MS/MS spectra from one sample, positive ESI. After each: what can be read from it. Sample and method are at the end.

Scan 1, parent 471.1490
{"mz_values": [325.092, 245.116, 243.102, 230.090, 229.085, 213.057, 189.052, 188.070, 175.040, 164.043, 163.039, 147.042], "intensity_values": [10, 17, 15, 8, 100, 5, 6, 4, 5, 5, 46, 4], "ion": ["C15H17O8+ (C6H10O4 lost)", "C15H17O3+", "C15H15O3+", "", "C14H13O3+", "", "", "", "", "", "C9H7O3+", ""]}
Annotation?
[M+H]+ of C21H26O12; a weak lead is CC1OC(OCC2OC(Oc3ccc4ccc(=O)oc4c3)C(O)C(O)C2O)C(O)C(O)C1O or something close to it. Eluted at 58 s.
Ranked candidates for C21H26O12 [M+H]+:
- CC1OC(OCC2OC(Oc3ccc4ccc(=O)oc4c3)C(O)C(O)C2O)C(O)C(O)C1O: 0.51
- CC1OC(OC2C(Oc3ccc4ccc(=O)oc4c3)OC(CO)C(O)C2O)C(O)C(O)C1O: 0.04
- other: 0.45

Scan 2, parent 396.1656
{"mz_values": [396.167, 389.059, 386.109, 377.041, 353.080, 308.143, 282.086, 273.065, 235.113, 234.112, 234.079, 232.099, 229.088, 216.101, 190.088, 189.078, 175.065, 147.042], "intensity_values": [69, 6, 9, 6, 5, 7, 6, 6, 15, 100, 6, 6, 7, 8, 12, 7, 9, 6], "ion": ["C19H26NO8+ precursor", "", "", "", "", "", "", "", "", "C13H16NO3+ (C6H10O5 lost)", "", "", "", "C13H14NO2+ (C6H12O6 lost)", "", "", "", ""]}
What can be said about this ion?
Best ion formula, uncertain: C19H26NO8+. Eluted at 59 s.

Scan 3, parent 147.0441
{"mz_values": [147.044, 129.054, 128.050, 119.049, 118.065, 91.054, 87.045], "intensity_values": [100, 1, 8, 29, 7, 10, 1], "ion": ["C9H7O2+ precursor", "", "", "C8H7O+ (CO lost)", "", "C7H7+ (C2O2 lost)", ""]}
Identity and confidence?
Ion formula C9H7O2+; adduct and structure open. A better scan would help confirm this. Eluted at 64 s.

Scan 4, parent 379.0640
{"mz_values": [379.065, 377.125, 364.154, 361.064, 313.147, 271.093, 257.080, 245.078, 233.026, 227.087, 220.120, 202.083, 177.049, 169.026, 149.052, 147.044, 119.047, 105.032], "intensity_values": [100, 4, 3, 4, 22, 7, 6, 3, 39, 3, 15, 6, 5, 12, 3, 29, 5, 4], "ion": ["C15H16NaO10+ precursor", "", "", "", "", "", "", "C12H14NaO4+ (C3H2O6 lost)", "C6H10NaO8+ (C9H6O2 lost)", "", "", "", "", "C9H6NaO2+", "", "C9H7O2+", "C6H8NaO+", "C5H6NaO+"]}
What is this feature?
Best ion formula, uncertain: C15H16NaO10+. Eluted at 64 s.
Ranked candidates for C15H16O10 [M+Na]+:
- Coumaroyl + C6H9O8, O=C(C=Cc1ccc(O)cc1)OC(C(=O)O)C(O)C(O)C(O)C(=O)O: 0.22
- other: 0.78

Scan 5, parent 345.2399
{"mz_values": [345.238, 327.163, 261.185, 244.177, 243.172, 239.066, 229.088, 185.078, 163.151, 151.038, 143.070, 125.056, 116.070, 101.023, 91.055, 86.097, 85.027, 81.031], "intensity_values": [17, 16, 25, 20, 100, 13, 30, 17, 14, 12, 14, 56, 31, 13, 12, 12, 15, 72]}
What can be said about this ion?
Fragments with one fitting formula: 143.070 C7H11O3+, 116.070 C5H10NO2+, 101.023 C4H5O3+. Eluted at 65 s.

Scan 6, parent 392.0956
{"mz_values": [392.095, 349.142, 308.143, 290.157, 243.087, 234.112, 234.074, 232.098, 230.044, 203.050, 190.088, 189.078, 188.073, 175.063, 163.044, 147.045, 129.082, 91.058], "intensity_values": [100, 10, 10, 4, 5, 71, 8, 12, 21, 9, 10, 10, 4, 10, 5, 11, 4, 4], "ion": ["C16H19NNaO9+ precursor", "", "", "", "", "C13H16NO3+ (C3H3NaO6 lost)", "C10H13NNaO4+ (C6H6O5 lost)", "", "C12H8NO4+ (C4H11NaO5 lost)", "", "", "C11H11NO2+•", "", "C10H9NO2+•", "", "", "", ""]}
Which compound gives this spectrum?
Best ion formula, uncertain: C16H19NNaO9+. A better scan would help confirm this. Eluted at 66 s.

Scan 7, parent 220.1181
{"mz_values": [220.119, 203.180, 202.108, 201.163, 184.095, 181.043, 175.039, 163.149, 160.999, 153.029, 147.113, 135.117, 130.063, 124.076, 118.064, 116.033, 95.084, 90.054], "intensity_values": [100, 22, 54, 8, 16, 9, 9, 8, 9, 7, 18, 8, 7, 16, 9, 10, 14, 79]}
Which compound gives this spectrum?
Ion formula C9H18NO5+; adduct and structure open. Eluted at 67 s.

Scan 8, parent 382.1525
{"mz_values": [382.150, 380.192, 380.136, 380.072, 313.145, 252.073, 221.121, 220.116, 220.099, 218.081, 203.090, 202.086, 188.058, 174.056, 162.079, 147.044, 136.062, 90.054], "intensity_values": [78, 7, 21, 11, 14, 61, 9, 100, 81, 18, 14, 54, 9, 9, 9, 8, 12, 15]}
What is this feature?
Mass differences fit C6H10O5 to 220.099. Fragments with one fitting formula: 136.062 C5H6N5+. Eluted at 72 s.

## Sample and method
Source: Citrus sinensis
Acquired on: maXis 4G
Preparation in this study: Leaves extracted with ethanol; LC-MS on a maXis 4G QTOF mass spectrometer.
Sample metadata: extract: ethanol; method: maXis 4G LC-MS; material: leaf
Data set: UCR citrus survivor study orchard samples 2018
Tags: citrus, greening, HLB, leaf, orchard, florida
